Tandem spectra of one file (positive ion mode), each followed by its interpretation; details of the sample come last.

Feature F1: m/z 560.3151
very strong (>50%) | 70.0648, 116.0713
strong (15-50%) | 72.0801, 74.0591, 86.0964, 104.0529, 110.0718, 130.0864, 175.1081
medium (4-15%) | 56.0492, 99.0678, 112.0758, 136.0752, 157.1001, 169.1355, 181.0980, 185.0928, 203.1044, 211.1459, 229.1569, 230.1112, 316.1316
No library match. No confident formula. Fragments with one fitting formula: 130.0864 C6H12NO2+, 116.0713 C5H10NO2+, 112.0758 C6H10NO+, 86.0964 C5H12N+, 70.0648 C4H8N+, 56.0492 C3H6N+. tR 9.9 min.

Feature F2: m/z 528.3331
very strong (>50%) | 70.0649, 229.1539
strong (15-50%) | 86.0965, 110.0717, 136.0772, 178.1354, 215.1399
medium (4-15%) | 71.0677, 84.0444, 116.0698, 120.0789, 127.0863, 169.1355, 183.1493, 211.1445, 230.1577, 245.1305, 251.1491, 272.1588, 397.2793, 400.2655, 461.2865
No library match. No confident formula. Fragments with one fitting formula: 86.0965 C5H12N+, 84.0444 C4H6NO+, 70.0649 C4H8N+. tR 10.3 min.

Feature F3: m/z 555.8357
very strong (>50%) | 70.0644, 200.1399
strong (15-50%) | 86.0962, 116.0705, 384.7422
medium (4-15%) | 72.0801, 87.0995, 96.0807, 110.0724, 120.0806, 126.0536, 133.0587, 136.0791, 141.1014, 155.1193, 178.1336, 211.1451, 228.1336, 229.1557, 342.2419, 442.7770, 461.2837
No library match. No confident formula. Fragments with one fitting formula: 120.0806 C8H10N+, 116.0705 C5H10NO2+, 96.0807 C6H10N+, 86.0962 C5H12N+. tR 10.1 min.

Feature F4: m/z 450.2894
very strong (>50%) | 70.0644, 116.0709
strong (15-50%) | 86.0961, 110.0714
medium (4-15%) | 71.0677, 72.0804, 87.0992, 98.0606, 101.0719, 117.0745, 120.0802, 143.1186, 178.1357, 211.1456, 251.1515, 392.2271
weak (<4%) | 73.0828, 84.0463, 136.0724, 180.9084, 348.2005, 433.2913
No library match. No confident formula. Fragments with one fitting formula: 116.0709 C5H10NO2+, 110.0714 C5H8N3+, 98.0606 C5H8NO+, 86.0961 C5H12N+, 72.0804 C4H10N+. tR 9.8 min.

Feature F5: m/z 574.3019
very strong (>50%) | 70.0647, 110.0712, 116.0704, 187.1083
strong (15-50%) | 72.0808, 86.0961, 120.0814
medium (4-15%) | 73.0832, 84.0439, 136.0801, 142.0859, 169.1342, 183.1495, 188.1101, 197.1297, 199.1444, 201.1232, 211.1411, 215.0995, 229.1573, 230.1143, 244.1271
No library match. No confident formula. Fragments with one fitting formula: 169.1342 C9H17N2O+, 120.0814 C8H10N+, 116.0704 C5H10NO2+, 110.0712 C5H8N3+, 86.0961 C5H12N+, 84.0439 C4H6NO+, 72.0808 C4H10N+, 70.0647 C4H8N+. tR 9.9 min.

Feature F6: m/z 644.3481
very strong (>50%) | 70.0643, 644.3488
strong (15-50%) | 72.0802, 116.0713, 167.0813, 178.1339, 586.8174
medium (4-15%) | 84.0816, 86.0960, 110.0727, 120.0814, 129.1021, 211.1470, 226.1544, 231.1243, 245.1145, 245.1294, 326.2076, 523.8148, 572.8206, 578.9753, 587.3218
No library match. No confident formula. Fragments with one fitting formula: 120.0814 C8H10N+, 116.0713 C5H10NO2+, 86.0960 C5H12N+, 84.0816 C5H10N+, 72.0802 C4H10N+. tR 9.9 min.

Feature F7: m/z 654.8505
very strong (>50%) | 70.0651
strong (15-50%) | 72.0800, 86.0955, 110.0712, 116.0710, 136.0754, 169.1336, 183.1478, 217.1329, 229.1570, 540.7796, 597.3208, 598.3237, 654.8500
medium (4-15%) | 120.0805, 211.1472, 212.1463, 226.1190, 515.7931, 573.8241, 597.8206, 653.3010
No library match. No confident formula. Fragments with one fitting formula: 169.1336 C9H17N2O+, 120.0805 C8H10N+, 116.0710 C5H10NO2+, 110.0712 C5H8N3+, 70.0651 C4H8N+. tR 10.3 min.

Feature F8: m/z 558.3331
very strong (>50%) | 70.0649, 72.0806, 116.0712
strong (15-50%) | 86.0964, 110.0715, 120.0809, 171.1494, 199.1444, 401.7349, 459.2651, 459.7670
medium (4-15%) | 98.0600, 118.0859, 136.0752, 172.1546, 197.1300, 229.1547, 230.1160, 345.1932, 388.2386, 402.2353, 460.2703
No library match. Tentative formulas, best first: C34H44N3O4+, score 0.22. Fragments with one fitting formula: 171.1494 C9H19N2O+, 120.0809 C8H10N+, 118.0859 C5H12NO2+, 116.0712 C5H10NO2+, 110.0715 C5H8N3+, 98.0600 C5H8NO+, 86.0964 C5H12N+, 72.0806 C4H10N+, 70.0649 C4H8N+. tR 10.3 min.

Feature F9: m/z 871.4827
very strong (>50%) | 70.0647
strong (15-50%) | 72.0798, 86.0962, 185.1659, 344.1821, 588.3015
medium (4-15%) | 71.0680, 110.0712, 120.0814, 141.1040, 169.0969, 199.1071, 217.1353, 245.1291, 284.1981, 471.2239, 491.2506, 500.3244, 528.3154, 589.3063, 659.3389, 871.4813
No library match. No confident formula. Fragments with one fitting formula: 120.0814 C8H10N+, 110.0712 C5H8N3+, 86.0962 C5H12N+, 70.0647 C4H8N+. tR 9.8 min.

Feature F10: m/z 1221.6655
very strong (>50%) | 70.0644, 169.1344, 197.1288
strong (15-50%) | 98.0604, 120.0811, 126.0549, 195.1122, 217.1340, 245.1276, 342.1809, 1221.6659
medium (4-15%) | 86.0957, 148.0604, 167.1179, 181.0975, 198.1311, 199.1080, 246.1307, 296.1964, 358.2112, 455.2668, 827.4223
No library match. No confident formula. Fragments with one fitting formula: 169.1344 C9H17N2O+, 126.0549 C6H8NO2+, 120.0811 C8H10N+, 98.0604 C5H8NO+. tR 10.3 min.

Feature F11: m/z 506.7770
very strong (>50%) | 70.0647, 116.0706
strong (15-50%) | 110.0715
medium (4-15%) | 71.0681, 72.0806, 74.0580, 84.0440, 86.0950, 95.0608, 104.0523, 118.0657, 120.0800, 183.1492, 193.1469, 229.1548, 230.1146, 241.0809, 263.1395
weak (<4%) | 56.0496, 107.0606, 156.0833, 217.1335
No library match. No confident formula. Fragments with one fitting formula: 116.0706 C5H10NO2+, 110.0715 C5H8N3+, 84.0440 C4H6NO+, 72.0806 C4H10N+, 70.0647 C4H8N+. tR 9.9 min.

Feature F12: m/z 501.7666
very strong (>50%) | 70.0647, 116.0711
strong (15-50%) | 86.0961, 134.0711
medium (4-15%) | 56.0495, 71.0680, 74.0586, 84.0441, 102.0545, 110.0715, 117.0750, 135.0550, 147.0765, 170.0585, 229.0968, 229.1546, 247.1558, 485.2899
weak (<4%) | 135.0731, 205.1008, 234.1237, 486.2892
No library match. No confident formula. Fragments with one fitting formula: 147.0765 C5H11N2O3+, 134.0711 C7H8N3+, 116.0711 C5H10NO2+, 102.0545 C4H8NO2+, 86.0961 C5H12N+, 84.0441 C4H6NO+, 70.0647 C4H8N+, 56.0495 C3H6N+. tR 9.7 min.

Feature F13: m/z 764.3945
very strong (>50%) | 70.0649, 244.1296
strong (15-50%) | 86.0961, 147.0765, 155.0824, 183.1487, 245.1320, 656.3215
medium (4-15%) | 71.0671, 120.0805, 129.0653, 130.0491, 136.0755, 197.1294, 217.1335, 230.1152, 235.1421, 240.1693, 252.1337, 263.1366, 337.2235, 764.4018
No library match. No confident formula. Fragments with one fitting formula: 147.0765 C5H11N2O3+, 129.0653 C5H9N2O2+, 120.0805 C8H10N+, 86.0961 C5H12N+, 70.0649 C4H8N+. tR 9.9 min.

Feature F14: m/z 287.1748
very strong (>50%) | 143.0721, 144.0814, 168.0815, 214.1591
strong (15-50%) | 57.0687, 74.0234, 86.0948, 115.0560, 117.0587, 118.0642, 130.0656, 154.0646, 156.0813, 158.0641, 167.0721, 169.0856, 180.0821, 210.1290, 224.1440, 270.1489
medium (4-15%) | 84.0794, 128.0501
Likely formula C17H22N2O2 ([M+H]+, ion C17H23N2O2+). Estimated probability 0.87. tR 10.2 min.
Peak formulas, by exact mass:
- 74.0234 = C2H4NO2+
- 128.0501 = C9H6N+
- 130.0656 = C9H8N+
- 144.0814 = C10H10N+
- 154.0646 = C11H8N+
- 156.0813 = C11H10N+
- 168.0815 = C12H10N+
- 214.1591 = C15H20N+
- 224.1440 = C16H18N+
- 270.1489 = C17H20NO2+
Possible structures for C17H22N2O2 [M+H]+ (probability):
- CCCCC1NC(C(=O)OC)Cc2c1[nH]c1ccccc21 0.10
- CCC(CC)C1NC(C(=O)O)Cc2c1[nH]c1ccccc21 0.06
- COC(=O)C1Cc2c([nH]c3ccccc23)C(CC(C)C)N1 0.06
- CCCCCC1NC(C(=O)O)Cc2c1[nH]c1ccccc21 0.04
- other 0.74

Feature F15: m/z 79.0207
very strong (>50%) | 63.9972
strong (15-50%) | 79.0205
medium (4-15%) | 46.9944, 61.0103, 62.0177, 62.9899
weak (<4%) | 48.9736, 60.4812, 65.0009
Likely Dimethyl sulfoxide, C[S+](C)[O-] (C2H6OS, [M+H]+). Estimated probability 0.78. tR 9.8 min.
Peak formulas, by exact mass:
- 46.9944 = CH3S+
- 61.0103 = C2H5S+
- 62.9899 = CH3OS+
- 79.0205 = C2H7OS+ (precursor)
Possible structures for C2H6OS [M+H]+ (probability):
- Dimethyl sulfoxide, C[S+](C)[O-] 0.78
- other 0.22

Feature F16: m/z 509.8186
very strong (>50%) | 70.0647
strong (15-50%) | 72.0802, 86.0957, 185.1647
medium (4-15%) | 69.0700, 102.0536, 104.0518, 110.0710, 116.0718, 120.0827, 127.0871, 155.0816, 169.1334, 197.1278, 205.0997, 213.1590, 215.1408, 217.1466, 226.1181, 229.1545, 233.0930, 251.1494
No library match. No confident formula. Fragments with one fitting formula: 155.0816 C7H11N2O2+, 110.0710 C5H8N3+, 72.0802 C4H10N+, 70.0647 C4H8N+. tR 9.9 min.

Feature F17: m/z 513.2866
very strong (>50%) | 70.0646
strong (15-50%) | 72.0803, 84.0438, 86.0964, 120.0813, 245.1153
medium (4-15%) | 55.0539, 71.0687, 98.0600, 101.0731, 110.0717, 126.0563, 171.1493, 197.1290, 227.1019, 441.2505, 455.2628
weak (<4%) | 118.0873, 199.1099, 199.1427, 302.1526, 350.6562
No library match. No confident formula. Fragments with one fitting formula: 171.1493 C9H19N2O+, 120.0813 C8H10N+, 98.0600 C5H8NO+, 86.0964 C5H12N+, 84.0438 C4H6NO+, 72.0803 C4H10N+, 70.0646 C4H8N+, 55.0539 C4H7+. tR 9.8 min.

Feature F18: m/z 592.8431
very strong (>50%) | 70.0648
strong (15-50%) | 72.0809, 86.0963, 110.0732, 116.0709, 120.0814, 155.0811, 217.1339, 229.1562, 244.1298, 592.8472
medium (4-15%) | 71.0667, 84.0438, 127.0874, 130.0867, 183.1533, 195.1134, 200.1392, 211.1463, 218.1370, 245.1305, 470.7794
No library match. No confident formula. Fragments with one fitting formula: 130.0867 C6H12NO2+, 127.0874 C6H11N2O+, 120.0814 C8H10N+, 116.0709 C5H10NO2+, 86.0963 C5H12N+, 84.0438 C4H6NO+, 72.0809 C4H10N+, 70.0648 C4H8N+. tR 10.3 min.

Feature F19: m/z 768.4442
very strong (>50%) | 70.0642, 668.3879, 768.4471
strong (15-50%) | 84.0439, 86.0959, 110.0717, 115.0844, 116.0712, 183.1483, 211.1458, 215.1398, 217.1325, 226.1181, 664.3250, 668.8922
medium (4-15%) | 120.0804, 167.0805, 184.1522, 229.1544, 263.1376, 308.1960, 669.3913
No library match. No confident formula. Fragments with one fitting formula: 120.0804 C8H10N+, 116.0712 C5H10NO2+, 86.0959 C5H12N+, 84.0439 C4H6NO+. tR 10.3 min.

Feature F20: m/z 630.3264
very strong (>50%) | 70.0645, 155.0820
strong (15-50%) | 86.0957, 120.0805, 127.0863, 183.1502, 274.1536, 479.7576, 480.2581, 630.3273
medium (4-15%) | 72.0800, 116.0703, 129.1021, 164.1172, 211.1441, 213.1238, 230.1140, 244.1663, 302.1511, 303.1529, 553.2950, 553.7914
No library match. No confident formula. Fragments with one fitting formula: 155.0820 C7H11N2O2+, 120.0805 C8H10N+, 116.0703 C5H10NO2+, 70.0645 C4H8N+. tR 9.9 min.

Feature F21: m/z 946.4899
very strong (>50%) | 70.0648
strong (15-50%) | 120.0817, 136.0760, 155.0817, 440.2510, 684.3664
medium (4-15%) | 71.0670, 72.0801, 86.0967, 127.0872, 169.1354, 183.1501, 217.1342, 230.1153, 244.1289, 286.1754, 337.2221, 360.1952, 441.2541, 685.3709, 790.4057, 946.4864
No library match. No confident formula. Fragments with one fitting formula: 155.0817 C7H11N2O2+, 136.0760 C8H10NO+, 127.0872 C6H11N2O+, 86.0967 C5H12N+, 70.0648 C4H8N+. tR 9.8 min.

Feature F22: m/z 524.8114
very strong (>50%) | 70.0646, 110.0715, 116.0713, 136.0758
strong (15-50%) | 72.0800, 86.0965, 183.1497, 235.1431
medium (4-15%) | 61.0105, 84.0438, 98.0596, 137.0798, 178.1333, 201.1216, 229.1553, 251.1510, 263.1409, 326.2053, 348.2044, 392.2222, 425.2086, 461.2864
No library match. No confident formula. Fragments with one fitting formula: 136.0758 C8H10NO+, 116.0713 C5H10NO2+, 110.0715 C5H8N3+, 86.0965 C5H12N+, 84.0438 C4H6NO+, 70.0646 C4H8N+. tR 10.0 min.

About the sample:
Sample origin: Pseudomonas aeruginosa
Mass spectrometer: timsTOF Pro
Preparation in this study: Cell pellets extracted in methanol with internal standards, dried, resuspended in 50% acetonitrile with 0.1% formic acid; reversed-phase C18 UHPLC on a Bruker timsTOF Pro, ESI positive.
Sample: time: grown to OD600 about 2; method: reversed-phase C18 LC-MS, ESI positive, timsTOF Pro; material: bacterial cell pellet; strain: isolate F2165; extract: methanol; medium: LB medium
Data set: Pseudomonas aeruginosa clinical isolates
